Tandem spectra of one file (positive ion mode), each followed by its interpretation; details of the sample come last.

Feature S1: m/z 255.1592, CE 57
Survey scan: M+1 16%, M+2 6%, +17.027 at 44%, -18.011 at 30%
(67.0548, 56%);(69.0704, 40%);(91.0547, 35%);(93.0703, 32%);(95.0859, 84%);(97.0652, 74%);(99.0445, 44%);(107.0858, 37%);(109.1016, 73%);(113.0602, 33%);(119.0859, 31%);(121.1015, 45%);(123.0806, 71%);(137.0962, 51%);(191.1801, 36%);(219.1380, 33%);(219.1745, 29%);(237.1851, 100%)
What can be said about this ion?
Ion formula C14H23O4+; adduct and structure open. (p = 0.97). It comes off at 0.4 min.
Annotated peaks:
  m/z 67.0548 C5H7+
  m/z 69.0704 C5H9+
  m/z 91.0547 C7H7+
  m/z 93.0703 C7H9+
  m/z 95.0859 C7H11+
  m/z 97.0652 C6H9O+
  m/z 99.0445 C5H7O2+
  m/z 107.0858 C8H11+
  m/z 109.1016 C8H13+
  m/z 113.0602 C6H9O2+
  m/z 119.0859 C9H11+
  m/z 121.1015 C9H13+
  m/z 123.0806 C8H11O+
  m/z 137.0962 C9H13O+
  m/z 219.1380 C14H19O2+

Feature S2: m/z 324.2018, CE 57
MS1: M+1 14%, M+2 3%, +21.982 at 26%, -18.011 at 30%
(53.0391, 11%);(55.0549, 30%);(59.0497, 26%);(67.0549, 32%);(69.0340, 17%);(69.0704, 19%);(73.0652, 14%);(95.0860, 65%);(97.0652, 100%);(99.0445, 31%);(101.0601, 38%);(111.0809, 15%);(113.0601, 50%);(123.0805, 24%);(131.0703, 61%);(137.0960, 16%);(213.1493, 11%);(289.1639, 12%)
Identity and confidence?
C14H30NO7+; most likely C14H26O7 as [M+NH4]+. No structure assigned. (p = 0.89). It comes off at 0.4 min.
Annotated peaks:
  m/z 53.0391 C4H5+
  m/z 55.0549 C4H7+
  m/z 59.0497 C3H7O+
  m/z 67.0549 C5H7+
  m/z 69.0340 C4H5O+
  m/z 69.0704 C5H9+
  m/z 73.0652 C4H9O+
  m/z 95.0860 C7H11+
  m/z 97.0652 C6H9O+
  m/z 99.0445 C5H7O2+
  m/z 101.0601 C5H9O2+
  m/z 111.0809 C7H11O+
  m/z 113.0601 C6H9O2+
  m/z 123.0805 C8H11O+
  m/z 131.0703 C6H11O3+
  m/z 137.0960 C9H13O+
  m/z 213.1493 C12H21O3+

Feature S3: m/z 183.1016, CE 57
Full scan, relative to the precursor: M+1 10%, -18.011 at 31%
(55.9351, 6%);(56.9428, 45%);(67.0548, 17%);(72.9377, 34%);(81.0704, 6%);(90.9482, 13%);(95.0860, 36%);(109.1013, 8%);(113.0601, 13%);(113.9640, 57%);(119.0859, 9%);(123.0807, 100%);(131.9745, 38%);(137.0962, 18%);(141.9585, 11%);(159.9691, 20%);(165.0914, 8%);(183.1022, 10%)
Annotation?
C10H15O3+; most likely C10H14O3 as [M+H]+. No structure assigned. Much of the strong signal is not assigned to this ion. It comes off at 0.4 min.

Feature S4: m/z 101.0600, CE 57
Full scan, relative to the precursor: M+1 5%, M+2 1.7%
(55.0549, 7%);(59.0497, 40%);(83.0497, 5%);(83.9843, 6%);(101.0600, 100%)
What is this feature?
Ion formula C5H9O2+; adduct and structure open. (p = 1.00). It comes off at 0.4 min.
Ranked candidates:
  3-hydroxyisovaleric acid, CC(C)(O)CC(=O)O as [M+H-H2O]+ 0.30
  Acetylacetone, CC(=O)CC(C)=O as [M+H]+ 0.07
  CCC(=O)C(C)=O as [M+H]+ 0.04
  5-valerolactone, O=C1CCCCO1 as [M+H]+ 0.03
  other 0.56
Annotated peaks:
  m/z 55.0549 C4H7+
  m/z 59.0497 C3H7O+
  m/z 83.0497 C5H7O+
  m/z 101.0600 C5H9O2+ precursor

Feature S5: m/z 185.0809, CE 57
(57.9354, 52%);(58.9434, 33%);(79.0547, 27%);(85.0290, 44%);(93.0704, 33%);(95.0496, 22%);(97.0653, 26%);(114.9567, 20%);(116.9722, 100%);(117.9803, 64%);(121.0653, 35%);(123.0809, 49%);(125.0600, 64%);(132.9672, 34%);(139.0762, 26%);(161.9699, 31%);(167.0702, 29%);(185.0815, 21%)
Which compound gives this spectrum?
Ion formula C9H13O4+; adduct and structure open. (p = 0.92) The spectrum may be mixed. It comes off at 0.5 min.
Ranked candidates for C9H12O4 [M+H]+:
  Asperochrin C, CC(=O)CC1=CC(O)C(C)OC1=O 0.07
  Asperlactone, CC(O)C1C=C(C2OC2C)C(=O)O1 0.05
  Ficifuranone A, CC1=C(CCCC(=O)O)COC1=O 0.04
  other 0.84
Annotated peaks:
  m/z 79.0547 C6H7+
  m/z 85.0290 C4H5O2+
  m/z 93.0704 C7H9+
  m/z 95.0496 C6H7O+
  m/z 97.0653 C6H9O+
  m/z 121.0653 C8H9O+
  m/z 123.0809 C8H11O+
  m/z 125.0600 C7H9O2+
  m/z 139.0762 C8H11O2+
  m/z 167.0702 C9H11O3+
  m/z 185.0815 C9H13O4+ precursor

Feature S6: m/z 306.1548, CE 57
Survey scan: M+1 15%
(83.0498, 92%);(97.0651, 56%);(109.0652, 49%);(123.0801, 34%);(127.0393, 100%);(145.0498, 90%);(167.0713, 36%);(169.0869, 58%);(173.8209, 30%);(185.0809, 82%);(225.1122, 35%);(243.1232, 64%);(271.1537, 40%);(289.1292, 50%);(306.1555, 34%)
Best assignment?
C13H24NO7+; most likely C13H20O7 as [M+NH4]+. No structure assigned. (p = 0.89). It comes off at 0.6 min.
Annotated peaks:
  m/z 83.0498 C5H7O+
  m/z 97.0651 C6H9O+
  m/z 109.0652 C7H9O+
  m/z 123.0801 C8H11O+
  m/z 127.0393 C6H7O3+
  m/z 145.0498 C6H9O4+
  m/z 167.0713 C9H11O3+
  m/z 169.0869 C9H13O3+
  m/z 185.0809 C9H13O4+
  m/z 225.1122 C12H17O4+
  m/z 243.1232 C12H19O5+
  m/z 289.1292 C13H21O7+
  m/z 306.1555 C13H24NO7+ precursor

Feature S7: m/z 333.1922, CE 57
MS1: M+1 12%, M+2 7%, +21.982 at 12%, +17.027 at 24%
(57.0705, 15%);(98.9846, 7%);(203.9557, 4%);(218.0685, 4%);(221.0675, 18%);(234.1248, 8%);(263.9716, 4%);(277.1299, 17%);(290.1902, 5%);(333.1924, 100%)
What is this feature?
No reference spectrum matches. Tentative formulas, best first: C17H25N4O3+ (score 0.64, explains 58%). If right, neutral C17H24N4O3, [M+H]+. Under C17H25N4O3+: assigned ions: 277.1299 C13H17N4O3+, 234.1248 C12H16N3O2+, 221.0675 C9H9N4O3+, 57.0705 C4H9+. Losses from the precursor: C4H8 to 277.1299. It comes off at 0.6 min.

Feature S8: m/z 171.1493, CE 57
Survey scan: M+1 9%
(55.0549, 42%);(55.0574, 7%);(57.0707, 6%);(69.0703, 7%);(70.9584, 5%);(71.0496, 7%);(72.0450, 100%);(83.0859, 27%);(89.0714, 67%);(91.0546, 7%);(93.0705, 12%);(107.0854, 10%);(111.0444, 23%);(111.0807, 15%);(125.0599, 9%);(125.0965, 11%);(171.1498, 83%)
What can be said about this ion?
[M+H]+ of C9H18N2O; best candidate, uncertain: 3-Cyclohexyl-1,1-dimethylurea, CN(C)C(=O)NC1CCCCC1. (p = 0.50). It comes off at 0.6 min.
Ranked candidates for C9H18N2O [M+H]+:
  3-Cyclohexyl-1,1-dimethylurea, CN(C)C(=O)NC1CCCCC1 0.50
  other 0.50
Annotated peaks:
  m/z 55.0549 C4H7+
  m/z 57.0707 C4H9+
  m/z 69.0703 C5H9+
  m/z 71.0496 C4H7O+
  m/z 72.0450 C3H6NO+
  m/z 83.0859 C6H11+
  m/z 89.0714 C3H9N2O+
  m/z 91.0546 C7H7+
  m/z 93.0705 C7H9+
  m/z 107.0854 C8H11+
  m/z 111.0807 C7H11O+
  m/z 125.0965 C8H13O+
  m/z 171.1498 C9H19N2O+ precursor

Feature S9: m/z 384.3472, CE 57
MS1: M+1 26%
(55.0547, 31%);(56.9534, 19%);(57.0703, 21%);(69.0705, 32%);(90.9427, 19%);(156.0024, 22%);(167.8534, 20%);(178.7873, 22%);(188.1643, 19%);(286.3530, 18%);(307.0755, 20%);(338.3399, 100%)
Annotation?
Ion formula C23H46NO3+; adduct and structure open. It comes off at 0.7 min.

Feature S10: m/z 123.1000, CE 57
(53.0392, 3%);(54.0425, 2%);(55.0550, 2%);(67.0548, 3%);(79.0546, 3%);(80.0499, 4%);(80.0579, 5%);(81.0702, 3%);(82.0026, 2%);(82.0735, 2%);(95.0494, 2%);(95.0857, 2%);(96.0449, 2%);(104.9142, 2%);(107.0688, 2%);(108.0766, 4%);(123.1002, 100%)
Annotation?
Ion formula C8H12N+; adduct and structure open. What was isolated is the M+1 isotope of that ion. The spectrum may be mixed. It comes off at 0.7 min.

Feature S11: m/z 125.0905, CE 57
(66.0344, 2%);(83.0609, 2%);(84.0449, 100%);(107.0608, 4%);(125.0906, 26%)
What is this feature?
Ion formula C6H10N3+; adduct and structure open. What was isolated is the M+1 isotope of that ion. The spectrum may be mixed. It comes off at 0.7 min.

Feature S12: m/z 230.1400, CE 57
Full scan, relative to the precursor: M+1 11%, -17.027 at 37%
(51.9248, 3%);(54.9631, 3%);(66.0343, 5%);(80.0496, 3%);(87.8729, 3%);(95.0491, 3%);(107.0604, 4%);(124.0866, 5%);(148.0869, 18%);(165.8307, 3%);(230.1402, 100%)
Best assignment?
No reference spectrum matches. No confident formula. Low-mass fragments fit 107.0604 C6H7N2+, 95.0491 C6H7O+, 80.0496 C5H6N+, 66.0343 C4H4N+. It comes off at 0.8 min.

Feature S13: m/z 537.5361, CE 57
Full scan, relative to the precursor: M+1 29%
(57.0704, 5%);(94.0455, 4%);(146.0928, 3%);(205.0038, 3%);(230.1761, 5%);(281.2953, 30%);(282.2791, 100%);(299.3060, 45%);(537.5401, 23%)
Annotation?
[M+H]+ of C34H68N2O2; probably N-[2-(hexadecanoylamino)ethyl]hexadecanamide, CCCCCCCCCCCCCCCC(=O)NCCNC(=O)CCCCCCCCCCCCCCC or a near isomer. (p = 0.72). It comes off at 0.8 min.
Ranked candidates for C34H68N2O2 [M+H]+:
  N-[2-(hexadecanoylamino)ethyl]hexadecanamide, CCCCCCCCCCCCCCCC(=O)NCCNC(=O)CCCCCCCCCCCCCCC 0.72
  2-hexyl-N-[2-(2-hexyldecanoylamino)ethyl]decanamide, CCCCCCCCC(CCCCCC)C(=O)NCCNC(=O)C(CCCCCC)CCCCCCCC 0.04
  other 0.24
Annotated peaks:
  m/z 57.0704 C4H9+
  m/z 281.2953 C18H37N2+
  m/z 282.2791 C18H36NO+
  m/z 299.3060 C18H39N2O+
  m/z 537.5401 C34H69N2O2+ precursor

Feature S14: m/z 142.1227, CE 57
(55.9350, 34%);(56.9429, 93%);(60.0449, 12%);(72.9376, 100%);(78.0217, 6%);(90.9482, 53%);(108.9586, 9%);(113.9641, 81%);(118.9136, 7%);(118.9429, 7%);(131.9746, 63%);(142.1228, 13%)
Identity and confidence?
Likely inorganic or metal-containing ion. (p = 0.80) The spectrum may be mixed. It comes off at 0.9 min.

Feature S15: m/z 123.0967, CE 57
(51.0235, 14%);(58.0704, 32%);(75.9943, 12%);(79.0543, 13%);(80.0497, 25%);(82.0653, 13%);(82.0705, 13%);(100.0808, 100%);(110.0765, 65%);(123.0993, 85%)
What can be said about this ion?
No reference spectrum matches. No confident formula. The spectrum may be mixed. It comes off at 0.9 min.

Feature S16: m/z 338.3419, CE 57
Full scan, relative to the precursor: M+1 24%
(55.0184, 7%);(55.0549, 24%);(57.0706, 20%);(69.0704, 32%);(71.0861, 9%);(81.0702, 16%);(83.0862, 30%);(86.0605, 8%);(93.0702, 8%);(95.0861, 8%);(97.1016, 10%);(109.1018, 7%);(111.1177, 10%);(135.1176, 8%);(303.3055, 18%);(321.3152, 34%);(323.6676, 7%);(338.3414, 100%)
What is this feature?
Ion formula C22H44NO+; adduct and structure open. (p = 1.00). It comes off at 1.0 min.
Annotated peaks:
  m/z 55.0184 C3H3O+
  m/z 55.0549 C4H7+
  m/z 57.0706 C4H9+
  m/z 69.0704 C5H9+
  m/z 71.0861 C5H11+
  m/z 81.0702 C6H9+
  m/z 83.0862 C6H11+
  m/z 86.0605 C4H8NO+
  m/z 93.0702 C7H9+
  m/z 95.0861 C7H11+
  m/z 97.1016 C7H13+
  m/z 109.1018 C8H13+
  m/z 111.1177 C8H15+
  m/z 135.1176 C10H15+
  m/z 303.3055 C22H39+
  m/z 338.3414 C22H44NO+ precursor

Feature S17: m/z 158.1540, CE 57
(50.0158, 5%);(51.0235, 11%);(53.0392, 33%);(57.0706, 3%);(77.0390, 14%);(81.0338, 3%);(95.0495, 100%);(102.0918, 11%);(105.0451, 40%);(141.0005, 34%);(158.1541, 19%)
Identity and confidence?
Ion formula probably C9H20NO+. The call may need more than this one scan. Much of the strong signal is not assigned to this ion. The spectrum may be mixed. It comes off at 1.0 min.

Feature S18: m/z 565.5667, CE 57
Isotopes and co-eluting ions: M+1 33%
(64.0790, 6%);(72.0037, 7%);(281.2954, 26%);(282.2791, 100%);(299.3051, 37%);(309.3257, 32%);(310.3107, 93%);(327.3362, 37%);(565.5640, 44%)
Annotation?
[M+H]+ of C36H72N2O2; probably N-[2-(hexadecanoylamino)ethyl]octadecanamide, CCCCCCCCCCCCCCCCCC(=O)NCCNC(=O)CCCCCCCCCCCCCCC or a near isomer. Class: Fatty Acyls. (p = 0.73). It comes off at 1.0 min.
Ranked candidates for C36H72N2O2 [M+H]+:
  N-[2-(hexadecanoylamino)ethyl]octadecanamide, CCCCCCCCCCCCCCCCCC(=O)NCCNC(=O)CCCCCCCCCCCCCCC 0.73
  other 0.27
Annotated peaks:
  m/z 281.2954 C18H37N2+
  m/z 282.2791 C18H36NO+
  m/z 310.3107 C20H40NO+
  m/z 565.5640 C36H73N2O2+ precursor

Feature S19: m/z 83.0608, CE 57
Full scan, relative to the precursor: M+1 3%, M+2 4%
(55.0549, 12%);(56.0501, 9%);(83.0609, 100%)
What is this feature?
C4H7N2+; most likely C4H6N2 as [M+H]+. No structure assigned. It comes off at 1.2 min.

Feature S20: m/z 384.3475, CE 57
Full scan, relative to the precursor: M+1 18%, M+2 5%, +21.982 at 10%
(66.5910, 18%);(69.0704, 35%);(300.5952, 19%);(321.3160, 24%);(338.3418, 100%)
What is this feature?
Ion formula C23H46NO3+; adduct and structure open. It comes off at 1.3 min.

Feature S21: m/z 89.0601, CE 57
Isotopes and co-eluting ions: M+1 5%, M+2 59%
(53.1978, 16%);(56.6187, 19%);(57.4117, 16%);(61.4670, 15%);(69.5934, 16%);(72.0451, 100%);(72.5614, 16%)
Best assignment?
Ion formula C4H9O2+; adduct and structure open. May be an in-source fragment. Much of the strong signal is not assigned to this ion. It comes off at 1.3 min.

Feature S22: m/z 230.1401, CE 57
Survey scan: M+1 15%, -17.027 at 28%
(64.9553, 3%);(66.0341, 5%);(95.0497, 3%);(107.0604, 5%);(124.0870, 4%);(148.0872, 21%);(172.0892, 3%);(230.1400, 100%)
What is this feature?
Ion formula probably C12H16N5+. (p = 0.84). It comes off at 1.5 min.
Annotated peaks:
  m/z 66.0341 C4H4N+
  m/z 107.0604 C6H7N2+
  m/z 124.0870 C6H10N3+
  m/z 148.0872 C8H10N3+
  m/z 230.1400 C12H16N5+ precursor

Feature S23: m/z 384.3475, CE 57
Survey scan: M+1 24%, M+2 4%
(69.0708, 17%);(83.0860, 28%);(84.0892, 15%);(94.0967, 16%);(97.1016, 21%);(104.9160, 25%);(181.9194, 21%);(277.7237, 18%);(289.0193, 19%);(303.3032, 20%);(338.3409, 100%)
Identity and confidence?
Ion formula C23H46NO3+; adduct and structure open. It comes off at 1.5 min.

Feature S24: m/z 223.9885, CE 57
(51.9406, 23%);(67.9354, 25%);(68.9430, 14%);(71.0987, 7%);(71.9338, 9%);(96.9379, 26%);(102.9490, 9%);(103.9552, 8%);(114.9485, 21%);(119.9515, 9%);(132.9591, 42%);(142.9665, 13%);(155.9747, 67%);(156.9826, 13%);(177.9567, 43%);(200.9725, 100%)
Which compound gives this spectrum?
Likely inorganic or metal-containing ion. (p = 0.80). It comes off at 1.6 min.

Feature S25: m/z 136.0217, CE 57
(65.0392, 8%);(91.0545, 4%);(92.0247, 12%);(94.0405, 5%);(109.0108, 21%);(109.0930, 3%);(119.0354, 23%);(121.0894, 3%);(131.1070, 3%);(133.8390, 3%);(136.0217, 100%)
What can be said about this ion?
Ion formula probably C7H6NS+. The spectrum may be mixed. It comes off at 1.6 min.

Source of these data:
Acquired on: Thermo Q Exactive HF hybrid Orbitrap
Sample metadata: run type: blank
Dataset: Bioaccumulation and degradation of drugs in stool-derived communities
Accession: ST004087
